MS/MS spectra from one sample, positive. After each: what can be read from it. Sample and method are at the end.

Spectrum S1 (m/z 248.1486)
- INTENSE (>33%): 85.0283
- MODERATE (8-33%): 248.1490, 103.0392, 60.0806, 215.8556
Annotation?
Probably CAR 4:0;O, C11H21NO5, as [M+H]+. Confidence 0.70. Elutes at 366 s. Collision energy 50.
Peaks:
- 60.0806 C3H10N+ (C8H12O5 lost)
- 85.0283 C4H5O2+ (C7H17NO3 lost)
- 103.0392 C4H7O3+ (C7H15NO2 lost)
- 248.1490 C11H22NO5+ (precursor)

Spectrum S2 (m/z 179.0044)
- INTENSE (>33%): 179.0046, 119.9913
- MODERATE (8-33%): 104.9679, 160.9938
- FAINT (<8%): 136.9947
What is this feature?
Likely inorganic or metal-containing ion. This scan alone may not settle the call. Confidence 0.78. Elutes at 368 s. Collision energy 50.

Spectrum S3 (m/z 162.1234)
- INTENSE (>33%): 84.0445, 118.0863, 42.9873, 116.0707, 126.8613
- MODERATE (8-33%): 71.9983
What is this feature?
Tentative composition C6H16N3O2+. Confidence 0.53. Elutes at 367 s. Collision energy 50.
Possible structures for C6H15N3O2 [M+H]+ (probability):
- 2-amino-5-(aminomethylamino)pentanoic acid, NCNCCCC(N)C(=O)O (0.08)
- 2-amino-4-(2-aminoethylamino)butanoic acid, NCCNCCC(N)C(=O)O (0.05)
- none of these (0.87)
Peaks:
- 84.0445 C4H6NO+ (C2H10N2O lost)
- 116.0707 C5H10NO2+ (CH6N2 lost)
- 118.0863 C5H12NO2+ (CH4N2 lost)

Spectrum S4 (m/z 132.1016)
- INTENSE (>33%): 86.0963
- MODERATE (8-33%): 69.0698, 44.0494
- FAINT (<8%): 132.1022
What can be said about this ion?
Likely Leucine, CC(C)CC(N)C(=O)O or a close isomer (C6H13NO2, [M+H]+). Confidence 0.83. Elutes at 367 s. Collision energy 50.
Possible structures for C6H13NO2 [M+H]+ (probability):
- Leucine, CC(C)CC(N)C(=O)O (0.83)
- none of these (0.17)
Peaks:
- 44.0494 C2H6N+ (C4H8O2 lost)
- 69.0698 C5H9+ (CH5NO2 lost)
- 86.0963 C5H12N+ (CH2O2 lost)
- 132.1022 C6H14NO2+ (precursor)

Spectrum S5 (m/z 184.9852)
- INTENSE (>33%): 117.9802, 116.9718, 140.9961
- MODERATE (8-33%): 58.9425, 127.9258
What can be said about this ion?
Likely inorganic or metal-containing ion. Confidence 0.65. Elutes at 368 s. Collision energy 50.

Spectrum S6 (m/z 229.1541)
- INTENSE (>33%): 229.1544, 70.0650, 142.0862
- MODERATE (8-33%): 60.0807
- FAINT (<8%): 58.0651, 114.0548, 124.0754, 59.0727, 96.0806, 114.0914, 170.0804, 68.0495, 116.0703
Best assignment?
[M]+ of C11H21N2O3; a weak lead is Tmap, CC(C(=O)N1CCCC1C(=O)[O-])[N+](C)(C)C or something close to it. Likely class: Carboxylic acids and derivatives. Confidence 0.51. Elutes at 366 s. Collision energy 50.
Possible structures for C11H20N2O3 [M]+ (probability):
- Tmap, CC(C(=O)N1CCCC1C(=O)[O-])[N+](C)(C)C (0.41)
- none of these (0.59)
Peaks:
- 58.0651 C3H8N+ (C8H13NO3 lost)
- 60.0807 C3H10N+ (C8H11NO3 lost)
- 70.0650 C4H8N+ (C7H13NO3 lost)
- 114.0548 C5H8NO2+ (C6H13NO lost)
- 124.0754 C7H10NO+ (C4H11NO2 lost)
- 142.0862 C7H12NO2+ (C4H9NO lost)
- 229.1544 C11H21N2O3+ (precursor)

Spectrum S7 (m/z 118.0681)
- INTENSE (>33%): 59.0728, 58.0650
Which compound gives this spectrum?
Tentative composition C5H12NS+. Confidence 0.59. The spectrum may be mixed. Elutes at 365 s. Collision energy 50.
Peaks:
- 58.0650 C3H8N+ (C2H4S lost)

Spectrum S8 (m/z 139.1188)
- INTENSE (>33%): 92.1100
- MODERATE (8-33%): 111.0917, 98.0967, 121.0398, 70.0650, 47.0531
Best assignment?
No formula scored well. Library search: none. The spectrum may be mixed. Elutes at 367 s. Collision energy 50.

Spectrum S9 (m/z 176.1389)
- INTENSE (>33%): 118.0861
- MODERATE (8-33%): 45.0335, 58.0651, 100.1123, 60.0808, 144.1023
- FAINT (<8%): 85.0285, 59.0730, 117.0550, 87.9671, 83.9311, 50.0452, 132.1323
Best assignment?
Tentative composition C7H18N3O2+. Confidence 0.83. Elutes at 366 s. Collision energy 50.
Peaks:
- 45.0335 C2H5O+ (C5H13N3O lost)
- 58.0651 C3H8N+ (C4H10N2O2 lost)
- 60.0808 C3H10N+ (C4H8N2O2 lost)
- 85.0285 C4H5O2+ (C3H13N3 lost)
- 100.1123 C6H14N+ (CH4N2O2 lost)
- 118.0861 C5H12NO2+ (C2H6N2 lost)

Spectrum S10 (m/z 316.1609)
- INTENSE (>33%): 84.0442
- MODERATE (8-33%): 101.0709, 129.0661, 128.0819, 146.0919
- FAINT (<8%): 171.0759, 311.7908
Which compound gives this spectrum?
Likely N2-Acetyl-glutaminyl-glutamamide, CC(=O)NC(CCC(N)=O)C(=O)NC(CCC(N)=O)C(N)=O or a close isomer (C12H21N5O5, [M+H]+). Likely class: Carboxylic acids and derivatives. Confidence 0.78. Elutes at 367 s. Collision energy 50.
Possible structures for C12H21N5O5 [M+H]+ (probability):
- N2-Acetyl-glutaminyl-glutamamide, CC(=O)NC(CCC(N)=O)C(=O)NC(CCC(N)=O)C(N)=O (0.78)
- none of these (0.22)
Peaks:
- 84.0442 C4H6NO+
- 101.0709 C4H9N2O+
- 128.0819 C5H10N3O+ (C7H12N2O4 lost)
- 129.0661 C5H9N2O2+ (C7H13N3O3 lost)
- 146.0919 C5H12N3O2+ (C7H10N2O3 lost)
- 171.0759 C7H11N2O3+ (C5H11N3O2 lost)

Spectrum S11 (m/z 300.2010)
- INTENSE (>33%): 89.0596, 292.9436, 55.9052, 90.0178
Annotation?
Tentative composition C12H30NO7+. Confidence 0.60. Elutes at 368 s. Collision energy 50.
Peaks:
- 89.0596 C4H9O2+

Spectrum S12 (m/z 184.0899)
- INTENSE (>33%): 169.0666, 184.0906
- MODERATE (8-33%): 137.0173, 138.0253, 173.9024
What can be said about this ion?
C8H14N3S+; most likely C8H13N3S as [M+H]+. No structure assigned. This scan alone may not settle the call. Confidence 0.85. The spectrum may be mixed. Elutes at 368 s. Collision energy 50.
Possible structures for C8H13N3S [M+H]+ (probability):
- 5-tert-butyl-3-methylsulfanyl-1,2,4-triazine, CSc1nncc(C(C)(C)C)n1 (0.07)
- 2-methylsulfanyl-5-propan-2-ylpyrimidin-4-amine, CSc1ncc(C(C)C)c(N)n1 (0.03)
- none of these (0.90)
Peaks:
- 138.0253 C6H6N2S+•
- 169.0666 C7H11N3S+•
- 184.0906 C8H14N3S+ (precursor)

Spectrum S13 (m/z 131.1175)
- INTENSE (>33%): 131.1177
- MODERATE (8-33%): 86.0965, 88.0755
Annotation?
C6H15N2O+; most likely C6H14N2O as [M+H]+. No structure assigned. This scan alone may not settle the call. Confidence 0.81. Elutes at 366 s. Collision energy 50.
Possible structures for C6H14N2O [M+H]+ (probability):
- isoleucinamide, CCC(C)C(N)C(N)=O (0.09)
- 3-amino-N,2-dimethylbutanamide, CNC(=O)C(C)C(C)N (0.04)
- CC(C)CC(N)C(N)=O (0.03)
- none of these (0.84)
Peaks:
- 86.0965 C5H12N+ (CH3NO lost)
- 88.0755 C4H10NO+ (C2H5N lost)
- 131.1177 C6H15N2O+ (precursor)

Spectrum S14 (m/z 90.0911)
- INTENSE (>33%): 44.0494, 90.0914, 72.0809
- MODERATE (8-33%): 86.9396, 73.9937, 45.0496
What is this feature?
[M+H]+ of C4H11NO; best candidate, uncertain: Dimethylethanolamine, CN(C)CCO. Likely class: Organonitrogen compounds. Confidence 0.65. The spectrum may be mixed. Elutes at 366 s. Collision energy 50.
Possible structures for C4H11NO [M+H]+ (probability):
- Dimethylethanolamine, CN(C)CCO (0.65)
- 2-(ethylamino)ethanol, CCNCCO (0.05)
- none of these (0.30)
Peaks:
- 44.0494 C2H6N+ (C2H6O lost)
- 72.0809 C4H10N+ (H2O lost)
- 90.0914 C4H12NO+ (precursor)

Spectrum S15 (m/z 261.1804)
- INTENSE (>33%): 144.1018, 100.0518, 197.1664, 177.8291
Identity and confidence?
Tentative composition C12H25N2O4+. Confidence 0.89. Elutes at 366 s. Collision energy 50.
Peaks:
- 144.1018 C7H14NO2+ (C5H11NO2 lost)

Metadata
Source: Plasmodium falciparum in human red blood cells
MS platform: Thermo Orbitrap Exploris 240
Time: 12 h
Material: red blood cells
Dose: 41 µM
Strain: PfD7-GFP
Health: infected
Sample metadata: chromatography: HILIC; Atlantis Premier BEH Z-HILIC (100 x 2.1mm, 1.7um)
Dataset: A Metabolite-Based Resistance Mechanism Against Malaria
